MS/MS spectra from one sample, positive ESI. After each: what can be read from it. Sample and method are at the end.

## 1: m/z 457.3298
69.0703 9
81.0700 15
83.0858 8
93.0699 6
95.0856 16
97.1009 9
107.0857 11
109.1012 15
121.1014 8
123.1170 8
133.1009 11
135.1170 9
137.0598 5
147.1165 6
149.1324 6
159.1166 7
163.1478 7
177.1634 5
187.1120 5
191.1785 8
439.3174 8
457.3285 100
Low-mass fragments fit 163.1478 C12H19+, 149.1324 C11H17+, 137.0598 C8H9O2+, 123.1170 C9H15+, 109.1012 C8H13+, 107.0857 C8H11+, 97.1009 C7H13+, 95.0856 C7H11+, 93.0699 C7H9+, 83.0858 C6H11+, 81.0700 C6H9+, 69.0703 C5H9+. Elutes at 501 s.

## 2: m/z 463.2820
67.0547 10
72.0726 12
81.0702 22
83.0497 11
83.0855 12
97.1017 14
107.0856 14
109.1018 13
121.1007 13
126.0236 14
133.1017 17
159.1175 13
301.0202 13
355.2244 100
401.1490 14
Tentative composition C28H40NaO4+. Estimated probability 0.55. Elutes at 502 s.
Peak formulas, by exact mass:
- 67.0547 C5H7+
- 81.0702 C6H9+
- 83.0497 C5H7O+
- 83.0855 C6H11+
- 97.1017 C7H13+
- 107.0856 C8H11+
- 109.1018 C8H13+
- 355.2244 C21H32NaO3+
Candidates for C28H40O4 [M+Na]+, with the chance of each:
- Jiangxienone, CC(C)C(C)C=CC(C)C1CCC2C(=CC(=O)OC3(C)CCC=CC3=O)C(=O)CCC21C: 0.39
- something else: 0.61

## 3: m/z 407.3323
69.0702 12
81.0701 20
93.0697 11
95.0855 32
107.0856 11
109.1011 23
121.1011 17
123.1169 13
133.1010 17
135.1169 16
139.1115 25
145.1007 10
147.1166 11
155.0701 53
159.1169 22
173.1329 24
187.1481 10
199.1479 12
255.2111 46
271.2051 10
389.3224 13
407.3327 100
Neutral losses: H2O to 389.3224. Low-mass fragments fit 155.0701 C8H11O3+, 139.1115 C9H15O+, 123.1169 C9H15+, 109.1011 C8H13+, 107.0856 C8H11+, 95.0855 C7H11+, 93.0697 C7H9+, 81.0701 C6H9+, 69.0702 C5H9+. Elutes at 510 s.

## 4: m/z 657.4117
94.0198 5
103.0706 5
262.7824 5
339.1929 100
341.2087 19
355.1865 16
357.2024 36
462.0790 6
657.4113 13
Tentative composition C40H58NaO6+. A better scan would help confirm this. Estimated probability 0.71. Elutes at 511 s.
Peak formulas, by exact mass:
- 339.1929 C20H28NaO3+
- 341.2087 C20H30NaO3+
- 657.4113 C40H58NaO6+ (precursor)

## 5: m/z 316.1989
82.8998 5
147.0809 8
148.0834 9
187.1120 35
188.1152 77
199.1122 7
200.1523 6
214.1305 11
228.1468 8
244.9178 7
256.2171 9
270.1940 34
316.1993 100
The ion is C20H27O3+. What was isolated is the M+1 isotope of that ion. Elutes at 518 s.

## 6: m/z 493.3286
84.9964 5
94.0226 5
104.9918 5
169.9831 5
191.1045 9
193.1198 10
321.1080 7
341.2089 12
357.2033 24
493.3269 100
Tentative composition C30H46NaO4+. Estimated probability 0.78. Elutes at 523 s.
Peak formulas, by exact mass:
- 191.1045 C10H16NaO2+
- 193.1198 C10H18NaO2+
- 341.2089 C20H30NaO3+
- 357.2033 C20H30NaO4+
- 493.3269 C30H46NaO4+ (precursor)

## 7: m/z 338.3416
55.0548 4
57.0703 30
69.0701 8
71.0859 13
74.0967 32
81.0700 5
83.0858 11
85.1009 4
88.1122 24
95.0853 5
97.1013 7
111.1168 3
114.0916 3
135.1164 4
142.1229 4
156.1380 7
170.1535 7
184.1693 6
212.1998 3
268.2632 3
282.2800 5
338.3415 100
Ion C22H44NO+, likely [M+H]+ of C22H43NO; structure open. Estimated probability 0.81. Elutes at 524 s.
Peak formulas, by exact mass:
- 55.0548 C4H7+
- 57.0703 C4H9+
- 69.0701 C5H9+
- 71.0859 C5H11+
- 74.0967 C4H12N+
- 81.0700 C6H9+
- 83.0858 C6H11+
- 85.1009 C6H13+
- 88.1122 C5H14N+
- 95.0853 C7H11+
- 97.1013 C7H13+
- 111.1168 C8H15+
- 114.0916 C6H12NO+
- 142.1229 C8H16NO+
- 156.1380 C9H18NO+
- 170.1535 C10H20NO+
- 184.1693 C11H22NO+
- 268.2632 C17H34NO+ (C5H10 lost)
- 282.2800 C18H36NO+ (C4H8 lost)
- 338.3415 C22H44NO+ (precursor)

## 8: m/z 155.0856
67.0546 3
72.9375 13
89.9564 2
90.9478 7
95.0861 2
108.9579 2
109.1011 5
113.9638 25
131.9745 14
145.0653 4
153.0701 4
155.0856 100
The ion is C12H11+. Possibly formed in the source. Elutes at 528 s.

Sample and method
Source given for the study: environmental samples
Mass spectrometer: Q Exactive
Method: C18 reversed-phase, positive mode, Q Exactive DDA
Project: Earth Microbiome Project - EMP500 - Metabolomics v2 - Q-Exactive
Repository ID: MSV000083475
